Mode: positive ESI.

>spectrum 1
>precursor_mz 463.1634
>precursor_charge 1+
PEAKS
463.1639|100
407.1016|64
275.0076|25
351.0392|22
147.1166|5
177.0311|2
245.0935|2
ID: Neutral losses: C4H8 to 407.1016. By mass alone: 147.1166 C11H15+. Ranked ion formulas (unconfirmed): C20H33O8P2+ (score 0.42, explains 100%). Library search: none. Retention time: 4.6 min.

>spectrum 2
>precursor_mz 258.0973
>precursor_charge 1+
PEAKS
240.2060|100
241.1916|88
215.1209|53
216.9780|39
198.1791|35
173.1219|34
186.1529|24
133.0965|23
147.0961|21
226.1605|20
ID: No formula scored well. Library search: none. Retention time: 5.4 min.

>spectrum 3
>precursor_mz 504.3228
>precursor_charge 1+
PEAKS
375.1719|100 C21H28O4P+
431.2342|71 C25H36O4P+ loss of C4H11N
487.2970|21 C29H44O4P+ loss of NH3
319.1089|6 C17H20O4P+
ID: Best ion formula, uncertain: C29H47NO4P+. Estimated probability 0.59. Retention time: 6.2 min.
Possible structures for C29H43O4P [M+NH4]+ (probability): CC(C)(C)c1cc2c(c(C(C)(C)C)c1)OP(=O)(O)Oc1c(cc(C(C)(C)C)cc1C(C)(C)C)C2 0.47; none of these 0.53

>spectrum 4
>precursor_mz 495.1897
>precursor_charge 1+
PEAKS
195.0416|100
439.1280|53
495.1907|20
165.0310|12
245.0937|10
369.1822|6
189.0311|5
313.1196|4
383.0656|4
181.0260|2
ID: Neutral losses: C4H8 to 439.1280. Ranked ion formulas (unconfirmed): C21H37O9P2+ (score 0.88, explains 100%). If right, neutral C21H36O9P2, [M+H]+. Assuming C21H37O9P2+: fragments: 439.1280 C17H29O9P2+, 369.1822 C19H30O5P+, 245.0937 C11H18O4P+, 195.0416 C6H12O5P+, 189.0311 C7H10O4P+, 165.0310 C5H10O4P+. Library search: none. Retention time: 4.7 min.

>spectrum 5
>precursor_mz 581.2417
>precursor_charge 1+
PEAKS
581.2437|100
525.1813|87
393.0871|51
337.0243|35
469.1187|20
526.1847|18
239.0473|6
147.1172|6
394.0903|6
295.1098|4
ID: Neutral losses: C4H8 to 525.1813. By mass alone: 147.1172 C11H15+. Ranked ion formulas (unconfirmed): C30H37N4O6S+ (score 0.09, explains 87%). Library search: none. Retention time: 7.8 min.

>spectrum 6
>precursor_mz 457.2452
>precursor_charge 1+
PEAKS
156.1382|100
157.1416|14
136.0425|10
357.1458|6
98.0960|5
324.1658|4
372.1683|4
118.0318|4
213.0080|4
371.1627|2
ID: By mass alone: 156.1382 C9H18NO+, 98.0960 C6H12N+. No formula scored well. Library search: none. Retention time: 5.3 min.

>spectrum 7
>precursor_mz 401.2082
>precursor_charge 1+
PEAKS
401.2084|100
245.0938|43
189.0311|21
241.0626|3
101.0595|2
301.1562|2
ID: By mass alone: 101.0595 C5H9O2+. Ranked ion formulas (unconfirmed): C20H34O6P+ (score 0.36, explains 100%). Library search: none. Retention time: 5.0 min.

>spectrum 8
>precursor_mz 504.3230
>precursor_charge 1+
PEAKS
375.1717|100 C21H28O4P+
431.2341|70 C25H36O4P+ loss of C4H11N
487.2965|20 C29H44O4P+ loss of NH3
319.1091|5 C17H20O4P+
ID: Best ion formula, uncertain: C29H47NO4P+. Estimated probability 0.59. Retention time: 5.6 min.
Possible structures for C29H43O4P [M+NH4]+ (probability): CC(C)(C)c1cc2c(c(C(C)(C)C)c1)OP(=O)(O)Oc1c(cc(C(C)(C)C)cc1C(C)(C)C)C2 0.47; none of these 0.53

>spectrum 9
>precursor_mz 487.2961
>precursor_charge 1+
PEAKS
375.1718|100 C21H28O4P+
319.1091|19 C17H20O4P+
431.2344|15 C25H36O4P+ loss of C4H8
ID: [M+H]+ of C29H43O4P; best candidate, uncertain: CC(C)(C)c1cc2c(c(C(C)(C)C)c1)OP(=O)(O)Oc1c(cc(C(C)(C)C)cc1C(C)(C)C)C2. Class: Organic phosphoric acids and derivatives. Estimated probability 0.54. Retention time: 5.8 min.
Possible structures for C29H43O4P [M+H]+ (probability): CC(C)(C)c1cc2c(c(C(C)(C)C)c1)OP(=O)(O)Oc1c(cc(C(C)(C)C)cc1C(C)(C)C)C2 0.54; CC(C)(C)c1ccc2c(C(C)(C)C)c1Cc1c(C(C)(C)C)ccc(c1C(C)(C)C)OP(=O)(O)O2 0.04; COP1(=O)Oc2c(cc(C(C)(C)C)cc2C(C)(C)C)-c2cc(C(C)(C)C)cc(C(C)(C)C)c2O1 0.04; CC(C)(C)c1cc2c(c(C(C)(C)C)c1)Cc1c(cc(C(C)(C)C)cc1C(C)(C)C)OP(=O)(O)O2 0.04; none of these 0.34

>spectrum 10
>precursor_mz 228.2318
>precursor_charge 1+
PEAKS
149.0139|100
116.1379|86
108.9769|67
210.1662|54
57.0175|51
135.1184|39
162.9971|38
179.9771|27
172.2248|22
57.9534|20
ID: Best ion formula, uncertain: C14H30NO+. A better scan would help confirm this. Much of the strong signal is not assigned to this ion. Retention time: 7.8 min.

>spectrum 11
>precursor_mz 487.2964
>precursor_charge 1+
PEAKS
375.1718|100 C21H28O4P+
319.1089|19 C17H20O4P+
431.2343|14 C25H36O4P+ loss of C4H8
ID: [M+H]+ of C29H43O4P; best candidate, uncertain: CC(C)(C)c1cc2c(c(C(C)(C)C)c1)OP(=O)(O)Oc1c(cc(C(C)(C)C)cc1C(C)(C)C)C2. Class: Organic phosphoric acids and derivatives. Estimated probability 0.54. Retention time: 6.1 min.
Possible structures for C29H43O4P [M+H]+ (probability): CC(C)(C)c1cc2c(c(C(C)(C)C)c1)OP(=O)(O)Oc1c(cc(C(C)(C)C)cc1C(C)(C)C)C2 0.54; CC(C)(C)c1ccc2c(C(C)(C)C)c1Cc1c(C(C)(C)C)ccc(c1C(C)(C)C)OP(=O)(O)O2 0.04; COP1(=O)Oc2c(cc(C(C)(C)C)cc2C(C)(C)C)-c2cc(C(C)(C)C)cc(C(C)(C)C)c2O1 0.04; CC(C)(C)c1cc2c(c(C(C)(C)C)c1)Cc1c(cc(C(C)(C)C)cc1C(C)(C)C)OP(=O)(O)O2 0.04; none of these 0.34

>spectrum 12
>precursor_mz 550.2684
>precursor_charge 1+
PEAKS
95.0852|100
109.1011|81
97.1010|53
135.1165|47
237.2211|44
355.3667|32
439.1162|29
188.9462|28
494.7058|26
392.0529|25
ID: By mass alone: 135.1165 C10H15+, 109.1011 C8H13+, 97.1010 C7H13+, 95.0852 C7H11+. No formula scored well. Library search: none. Retention time: 4.8 min.

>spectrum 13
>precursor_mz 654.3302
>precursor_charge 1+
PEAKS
581.2414|100 C29H43O8P2+ loss of C4H11N
637.3061|44 C33H51O8P2+ loss of NH3
525.1690|36
654.3354|10 C33H54NO8P2+ (precursor)
526.1584|10
369.1819|8 C19H30O5P+
393.0866|8 C15H23O8P2+
338.2883|5
483.4137|5
182.8501|5
ID: Best ion formula, uncertain: C33H54NO8P2+. Estimated probability 0.58. Retention time: 8.0 min.
Possible structures for C33H50O8P2 [M+NH4]+ (probability): CC(C)(C)c1ccc(OP2(=O)OCC3(CO2)COP(=O)(Oc2ccc(C(C)(C)C)cc2C(C)(C)C)OC3)c(C(C)(C)C)c1 0.32; none of these 0.68

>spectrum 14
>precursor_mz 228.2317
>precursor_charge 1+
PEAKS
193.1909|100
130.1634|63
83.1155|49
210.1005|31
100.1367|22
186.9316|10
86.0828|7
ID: Best ion formula, uncertain: C14H30NO+. A better scan would help confirm this. Much of the strong signal is not assigned to this ion. Retention time: 7.6 min.

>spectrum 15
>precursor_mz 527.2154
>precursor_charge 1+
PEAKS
227.0678|100 C7H16O6P+
401.2085|88 C20H34O6P+
127.0153|66 C2H8O4P+
245.0936|52 C11H18O4P+
241.0623|23 C11H14O4P+
189.0310|22 C7H10O4P+
197.0572|17 C6H14O5P+
179.0467|11 C6H12O4P+
101.0594|4 C5H9O2+
527.2155|3 C22H41O10P2+ (precursor)
ID: C22H41O10P2+; most likely C22H40O10P2 as [M+H]+. No structure assigned. Estimated probability 0.81. Retention time: 4.6 min.
Possible structures for C22H40O10P2 [M+H]+ (probability): COP(=O)(OC)OCC(CO)(CO)COP(=O)(OC)Oc1ccc(C(C)(C)C)cc1C(C)(C)C (in silico) 0.14; none of these 0.86

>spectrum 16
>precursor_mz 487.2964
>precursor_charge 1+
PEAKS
375.1719|100 C21H28O4P+
319.1089|18 C17H20O4P+
431.2343|13 C25H36O4P+ loss of C4H8
ID: [M+H]+ of C29H43O4P; best candidate, uncertain: CC(C)(C)c1cc2c(c(C(C)(C)C)c1)OP(=O)(O)Oc1c(cc(C(C)(C)C)cc1C(C)(C)C)C2. Class: Organic phosphoric acids and derivatives. Estimated probability 0.54. Retention time: 6.4 min.
Possible structures for C29H43O4P [M+H]+ (probability): CC(C)(C)c1cc2c(c(C(C)(C)C)c1)OP(=O)(O)Oc1c(cc(C(C)(C)C)cc1C(C)(C)C)C2 0.54; CC(C)(C)c1ccc2c(C(C)(C)C)c1Cc1c(C(C)(C)C)ccc(c1C(C)(C)C)OP(=O)(O)O2 0.04; COP1(=O)Oc2c(cc(C(C)(C)C)cc2C(C)(C)C)-c2cc(C(C)(C)C)cc(C(C)(C)C)c2O1 0.04; CC(C)(C)c1cc2c(c(C(C)(C)C)c1)Cc1c(cc(C(C)(C)C)cc1C(C)(C)C)OP(=O)(O)O2 0.04; none of these 0.34

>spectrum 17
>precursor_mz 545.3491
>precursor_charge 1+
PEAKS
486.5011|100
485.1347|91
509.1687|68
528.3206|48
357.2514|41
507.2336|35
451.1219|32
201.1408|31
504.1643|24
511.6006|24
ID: Best ion formula, uncertain: C31H50N2O4P+. Another ion of the same compound would help confirm this. Much of the strong signal is not assigned to this ion. Retention time: 5.5 min.

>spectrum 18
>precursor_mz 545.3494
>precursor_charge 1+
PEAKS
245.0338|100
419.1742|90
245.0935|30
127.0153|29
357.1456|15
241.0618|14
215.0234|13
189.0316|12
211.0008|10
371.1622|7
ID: Best ion formula, uncertain: C31H50N2O4P+. Another ion of the same compound would help confirm this. Retention time: 5.3 min.

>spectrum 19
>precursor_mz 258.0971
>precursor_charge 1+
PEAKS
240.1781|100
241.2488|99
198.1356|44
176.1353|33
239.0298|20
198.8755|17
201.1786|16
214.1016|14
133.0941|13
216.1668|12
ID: No formula scored well. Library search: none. Retention time: 5.2 min.

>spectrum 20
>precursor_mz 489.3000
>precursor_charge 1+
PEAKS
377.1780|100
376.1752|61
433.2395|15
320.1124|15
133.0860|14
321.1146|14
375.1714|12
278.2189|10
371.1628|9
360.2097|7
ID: Neutral losses: C4H8 to 433.2395. By mass alone: 133.0860 C6H13O3+. No formula scored well. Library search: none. Retention time: 6.0 min.

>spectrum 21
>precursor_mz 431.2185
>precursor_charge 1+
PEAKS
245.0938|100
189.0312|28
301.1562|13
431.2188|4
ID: Ranked ion formulas (unconfirmed): C21H36O7P+ (score 0.68, explains 95%); C26H32NaO4+ (score 0.17, explains 95%). Assuming C21H36O7P+: fragments: 301.1562 C15H26O4P+, 245.0938 C11H18O4P+, 189.0312 C7H10O4P+. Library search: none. Retention time: 5.3 min.

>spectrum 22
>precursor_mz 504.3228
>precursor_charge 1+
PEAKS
375.1720|100 C21H28O4P+
431.2345|74 C25H36O4P+ loss of C4H11N
487.2969|22 C29H44O4P+ loss of NH3
319.1092|5 C17H20O4P+
ID: Best ion formula, uncertain: C29H47NO4P+. Estimated probability 0.59. Retention time: 5.9 min.
Possible structures for C29H43O4P [M+NH4]+ (probability): CC(C)(C)c1cc2c(c(C(C)(C)C)c1)OP(=O)(O)Oc1c(cc(C(C)(C)C)cc1C(C)(C)C)C2 0.47; none of these 0.53

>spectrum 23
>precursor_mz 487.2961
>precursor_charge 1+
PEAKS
375.1719|100 C21H28O4P+
319.1092|19 C17H20O4P+
431.2346|14 C25H36O4P+ loss of C4H8
ID: [M+H]+ of C29H43O4P; best candidate, uncertain: CC(C)(C)c1cc2c(c(C(C)(C)C)c1)OP(=O)(O)Oc1c(cc(C(C)(C)C)cc1C(C)(C)C)C2. Class: Organic phosphoric acids and derivatives. Estimated probability 0.54. Retention time: 5.9 min.
Possible structures for C29H43O4P [M+H]+ (probability): CC(C)(C)c1cc2c(c(C(C)(C)C)c1)OP(=O)(O)Oc1c(cc(C(C)(C)C)cc1C(C)(C)C)C2 0.54; CC(C)(C)c1ccc2c(C(C)(C)C)c1Cc1c(C(C)(C)C)ccc(c1C(C)(C)C)OP(=O)(O)O2 0.04; COP1(=O)Oc2c(cc(C(C)(C)C)cc2C(C)(C)C)-c2cc(C(C)(C)C)cc(C(C)(C)C)c2O1 0.04; CC(C)(C)c1cc2c(c(C(C)(C)C)c1)Cc1c(cc(C(C)(C)C)cc1C(C)(C)C)OP(=O)(O)O2 0.04; none of these 0.34

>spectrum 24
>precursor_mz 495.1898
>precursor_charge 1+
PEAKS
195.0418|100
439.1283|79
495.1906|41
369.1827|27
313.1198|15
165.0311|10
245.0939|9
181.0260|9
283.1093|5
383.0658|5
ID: Neutral losses: C4H8 to 439.1283. Ranked ion formulas (unconfirmed): C21H37O9P2+ (score 0.88, explains 100%). If right, neutral C21H36O9P2, [M+H]+. Assuming C21H37O9P2+: fragments: 439.1283 C17H29O9P2+, 383.0658 C13H21O9P2+, 369.1827 C19H30O5P+, 313.1198 C15H22O5P+, 283.1093 C14H20O4P+, 245.0939 C11H18O4P+, 195.0418 C6H12O5P+, 181.0260 C5H10O5P+, 165.0311 C5H10O4P+. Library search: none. Retention time: 5.0 min.

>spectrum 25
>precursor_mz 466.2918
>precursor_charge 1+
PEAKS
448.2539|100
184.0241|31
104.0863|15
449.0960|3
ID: The ion is C22H45NO7P+. A better scan would help confirm this. Much of the strong signal is not assigned to this ion. Retention time: 5.1 min.

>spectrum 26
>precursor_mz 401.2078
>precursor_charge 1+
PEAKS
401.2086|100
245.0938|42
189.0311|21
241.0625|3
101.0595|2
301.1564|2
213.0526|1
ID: Ranked ion formulas (unconfirmed): C20H34O6P+ (score 0.58, explains 100%); C25H30NaO3+ (score 0.08, explains 100%). Assuming C20H34O6P+: main product ions: 301.1564 C15H26O4P+, 245.0938 C11H18O4P+, 241.0625 C11H14O4P+, 189.0311 C7H10O4P+, 101.0595 C5H9O2+. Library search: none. Retention time: 5.1 min.

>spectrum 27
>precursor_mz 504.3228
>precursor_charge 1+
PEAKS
375.1719|100 C21H28O4P+
431.2344|68 C25H36O4P+ loss of C4H11N
487.2971|20 C29H44O4P+ loss of NH3
319.1093|5 C17H20O4P+
ID: Best ion formula, uncertain: C29H47NO4P+. Estimated probability 0.59. Retention time: 5.8 min.
Possible structures for C29H43O4P [M+NH4]+ (probability): CC(C)(C)c1cc2c(c(C(C)(C)C)c1)OP(=O)(O)Oc1c(cc(C(C)(C)C)cc1C(C)(C)C)C2 0.47; none of these 0.53

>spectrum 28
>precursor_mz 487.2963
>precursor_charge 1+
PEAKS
375.1716|100 C21H28O4P+
319.1089|18 C17H20O4P+
431.2341|14 C25H36O4P+ loss of C4H8
ID: [M+H]+ of C29H43O4P; best candidate, uncertain: CC(C)(C)c1cc2c(c(C(C)(C)C)c1)OP(=O)(O)Oc1c(cc(C(C)(C)C)cc1C(C)(C)C)C2. Class: Organic phosphoric acids and derivatives. Estimated probability 0.54. Retention time: 5.5 min.
Possible structures for C29H43O4P [M+H]+ (probability): CC(C)(C)c1cc2c(c(C(C)(C)C)c1)OP(=O)(O)Oc1c(cc(C(C)(C)C)cc1C(C)(C)C)C2 0.54; CC(C)(C)c1ccc2c(C(C)(C)C)c1Cc1c(C(C)(C)C)ccc(c1C(C)(C)C)OP(=O)(O)O2 0.04; COP1(=O)Oc2c(cc(C(C)(C)C)cc2C(C)(C)C)-c2cc(C(C)(C)C)cc(C(C)(C)C)c2O1 0.04; CC(C)(C)c1cc2c(c(C(C)(C)C)c1)Cc1c(cc(C(C)(C)C)cc1C(C)(C)C)OP(=O)(O)O2 0.04; none of these 0.34

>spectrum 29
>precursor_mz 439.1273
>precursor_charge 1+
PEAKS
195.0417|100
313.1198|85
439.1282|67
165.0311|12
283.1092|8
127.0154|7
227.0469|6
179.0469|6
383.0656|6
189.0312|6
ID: Ranked ion formulas (unconfirmed): C17H29O9P2+ (score 0.57, explains 100%); C22H25NaO6P+ (score 0.28, explains 100%). If right, neutral C17H28O9P2, [M+H]+. Assuming C17H29O9P2+: peaks explained: 383.0656 C13H21O9P2+, 313.1198 C15H22O5P+, 283.1092 C14H20O4P+, 227.0469 C10H12O4P+, 195.0417 C6H12O5P+, 189.0312 C7H10O4P+, 179.0469 C6H12O4P+, 165.0311 C5H10O4P+, 127.0154 C2H8O4P+. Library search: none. Retention time: 4.5 min.

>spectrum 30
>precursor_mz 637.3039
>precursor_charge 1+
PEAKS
581.2425|100 C29H43O8P2+ loss of C4H8
525.1801|38 C25H35O8P2+
393.0863|16 C15H23O8P2+
637.3056|13 C33H51O8P2+ (precursor)
337.0236|7 C11H15O8P2+
469.1169|4 C21H27O8P2+
ID: Best ion formula, uncertain: C33H51O8P2+. Another ion of the same compound would help confirm this. Estimated probability 0.73. Retention time: 7.9 min.

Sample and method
Mass spectrometer: LTQ Velos ETD
Run type: pooled QC
Method: lipidomics LC-MS/MS positive mode
Title: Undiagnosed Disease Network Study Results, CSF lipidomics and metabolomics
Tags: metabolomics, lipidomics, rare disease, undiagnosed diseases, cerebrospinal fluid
